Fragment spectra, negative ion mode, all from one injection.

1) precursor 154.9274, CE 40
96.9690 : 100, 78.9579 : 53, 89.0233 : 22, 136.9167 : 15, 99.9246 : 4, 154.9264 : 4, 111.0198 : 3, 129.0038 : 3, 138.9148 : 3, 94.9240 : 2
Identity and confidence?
Likely inorganic or metal-containing ion. Confidence 0.80. It comes off at 0.8 min.

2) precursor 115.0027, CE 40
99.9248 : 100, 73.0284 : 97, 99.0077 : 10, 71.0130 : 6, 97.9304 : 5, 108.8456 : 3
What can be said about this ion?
Unassigned. It comes off at 0.8 min.

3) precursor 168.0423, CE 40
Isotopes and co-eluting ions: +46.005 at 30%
78.9580 : 100 O3P- loss of C4H11NO, 168.0410 : 8 precursor, 132.8666 : 3, 94.9237 : 3
What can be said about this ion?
Likely formula C4H12NO4P ([M-H]-, ion C4H11NO4P-). Likely class: Organic phosphoric acids and derivatives. Confidence 0.72. It comes off at 0.8 min.
Candidates for C4H12NO4P [M-H]-, with the chance of each: Demanyl phosphate, CN(C)CCOP(=O)(O)O, p=0.13; (2-amino-2-methylpropyl) dihydrogen phosphate, CC(C)(N)COP(=O)(O)O, p=0.04; not listed, p=0.83

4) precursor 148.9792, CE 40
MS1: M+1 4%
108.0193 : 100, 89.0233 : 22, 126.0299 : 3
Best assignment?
Ion formula probably C4H2N2NaOS-. Another ion of the same compound would help confirm this. Some main peaks are unassigned, so the spectrum may be mixed. It comes off at 0.8 min.

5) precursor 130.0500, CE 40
88.0394 : 100 C3H6NO2- loss of C2H2O, 114.0184 : 30 C4H4NO3- loss of CH4, 115.0028 : 14, 113.0350 : 14, 130.0523 : 8, 70.0288 : 8 C3H4NO- loss of C2H4O2, 58.0288 : 8 C2H4NO- loss of C3H4O2, 71.0124 : 7 C3H3O2- loss of C2H5NO, 72.0082 : 5 C2H2NO2- loss of C3H6O
What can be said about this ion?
Likely formula C5H9NO3 ([M-H]-, ion C5H8NO3-). Confidence 0.88. It comes off at 0.8 min.
Candidates for C5H9NO3 [M-H]-, with the chance of each: N-acetylalanine, CC(=O)NC(C)C(=O)O, p=0.45; 2-(1-hydroxyethenylamino)propanoic acid, C=C(O)NC(C)C(=O)O, p=0.04; not listed, p=0.51

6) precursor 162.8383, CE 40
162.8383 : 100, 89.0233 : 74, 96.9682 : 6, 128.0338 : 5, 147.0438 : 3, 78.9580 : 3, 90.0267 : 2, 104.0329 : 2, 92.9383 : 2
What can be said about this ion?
No confident match or formula. The spectrum may be mixed. It comes off at 0.8 min.

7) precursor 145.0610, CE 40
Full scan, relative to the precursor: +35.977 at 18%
89.0233 : 100 C3H5O3- loss of C2H4N2, 102.0550 : 23 C4H8NO2- loss of HNCO, 128.0343 : 11 C5H6NO3- loss of NH3, 129.0183 : 4, 92.9585 : 3, 103.0392 : 2, 127.0501 : 2
Which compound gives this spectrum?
Likely formula C5H10N2O3 ([M-H]-, ion C5H9N2O3-). Confidence 0.86. It comes off at 0.8 min.

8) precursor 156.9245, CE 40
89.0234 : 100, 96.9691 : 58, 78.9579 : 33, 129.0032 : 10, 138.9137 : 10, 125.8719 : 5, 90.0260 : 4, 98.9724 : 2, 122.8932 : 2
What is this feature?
Likely inorganic or metal-containing ion. Confidence 0.80. The spectrum may be mixed. It comes off at 0.8 min.

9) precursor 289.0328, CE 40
96.9686 : 100 H2O4P-, 78.9579 : 35 O3P-, 94.9239 : 25, 289.0319 : 24 precursor, 199.0021 : 12, 92.9272 : 11, 152.8826 : 8, 201.0242 : 6, 89.0238 : 5 C3H5O3-, 138.9779 : 5,
160.8418 : 4, 168.9901 : 3, 96.0072 : 3, 115.0023 : 3, 96.9211 : 3, 230.9557 : 2, 162.8378 : 2, 77.9245 : 2
Which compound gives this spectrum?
Ion formula probably C7H14O10P-. The call may need more than this one scan. Confidence 0.84. It comes off at 0.8 min.
Candidates for C7H15O10P [M-H]-, with the chance of each: O=CC(O)C(O)C(O)C(O)C(O)COP(=O)(O)O, p=0.08; O=P(O)(O)OCC1OC(O)(CO)C(O)C(O)C1O, p=0.05; not listed, p=0.87

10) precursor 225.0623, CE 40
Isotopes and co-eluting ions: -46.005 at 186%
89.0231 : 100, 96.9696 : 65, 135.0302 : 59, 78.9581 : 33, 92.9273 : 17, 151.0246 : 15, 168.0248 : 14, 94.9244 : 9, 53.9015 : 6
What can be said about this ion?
Ion formula probably C7H13O8-. Another ion of the same compound would help confirm this. It comes off at 0.8 min.

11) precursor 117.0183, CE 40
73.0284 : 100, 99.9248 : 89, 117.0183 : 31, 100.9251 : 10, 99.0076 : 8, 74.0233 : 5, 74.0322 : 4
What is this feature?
Neutral losses: CO2 to 73.0284. The spectrum may be mixed. It comes off at 0.8 min.

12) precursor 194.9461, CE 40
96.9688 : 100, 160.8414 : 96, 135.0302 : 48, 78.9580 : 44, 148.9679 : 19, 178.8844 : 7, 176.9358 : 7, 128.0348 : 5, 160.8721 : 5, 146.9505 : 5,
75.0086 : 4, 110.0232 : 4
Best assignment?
Likely inorganic or metal-containing ion. Confidence 0.80. It comes off at 0.8 min.

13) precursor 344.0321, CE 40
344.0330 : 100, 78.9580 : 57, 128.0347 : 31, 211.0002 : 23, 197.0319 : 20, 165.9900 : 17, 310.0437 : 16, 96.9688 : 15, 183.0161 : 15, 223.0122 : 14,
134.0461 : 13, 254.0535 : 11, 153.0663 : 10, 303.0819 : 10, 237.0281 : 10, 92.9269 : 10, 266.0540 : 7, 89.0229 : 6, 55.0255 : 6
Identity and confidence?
Neutral losses: H2S to 310.0437. It comes off at 0.8 min.

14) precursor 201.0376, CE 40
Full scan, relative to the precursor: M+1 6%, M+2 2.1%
89.0233 : 100 C3H5O3-, 201.0365 : 7 precursor, 90.0274 : 3, 129.0034 : 3, 128.0343 : 3
What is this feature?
Ion formula probably C6H10NaO6-. Another ion of the same compound would help confirm this. Confidence 0.89. It comes off at 0.8 min.

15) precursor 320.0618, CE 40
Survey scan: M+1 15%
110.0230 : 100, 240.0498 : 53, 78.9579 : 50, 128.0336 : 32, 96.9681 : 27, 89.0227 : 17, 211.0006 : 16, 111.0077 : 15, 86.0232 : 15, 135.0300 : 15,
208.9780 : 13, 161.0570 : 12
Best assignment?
Composition C11H14NO10-; not identified further. A better scan would help confirm this. It comes off at 0.8 min.

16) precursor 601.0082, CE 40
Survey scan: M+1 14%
424.9757 : 100 C11H11N2O12P2-, 78.9578 : 74 O3P-, 312.9496 : 30, 601.0014 : 19 precursor, 211.0008 : 15 C2H10N2NaO4P2-, 96.9682 : 12 H2O4P-, 158.9238 : 11, 447.9930 : 10, 323.0315 : 10, 180.9052 : 9,
198.9165 : 9, 425.9755 : 8, 171.2120 : 8, 111.0187 : 7 C4H3N2O2-
What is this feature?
[M+Na-2H]- of C15H22N2O18P2; probably Uridine 5'-diphosphoglucuronic acid, O=C(O)C1OC(OP(=O)(O)OP(=O)(O)OCC2OC(n3ccc(=O)[nH]c3=O)C(O)C2O)C(O)C(O)C1O or a near isomer. Likely class: Pyrimidine nucleotides. Another ion of the same compound would help confirm this. Confidence 0.84. It comes off at 0.8 min.

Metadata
Organism or sample type: Homo sapiens
Acquired on: Thermo Orbitrap Exploris 120
Study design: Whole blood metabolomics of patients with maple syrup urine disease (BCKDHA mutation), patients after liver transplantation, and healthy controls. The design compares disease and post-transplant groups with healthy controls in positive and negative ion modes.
Sample: material: whole blood; method: negative ion mode, C18; chromatography: Reversed phase; ACQUITY UPLC BEH C18 (100 x 2.1mm,1.7um)
Data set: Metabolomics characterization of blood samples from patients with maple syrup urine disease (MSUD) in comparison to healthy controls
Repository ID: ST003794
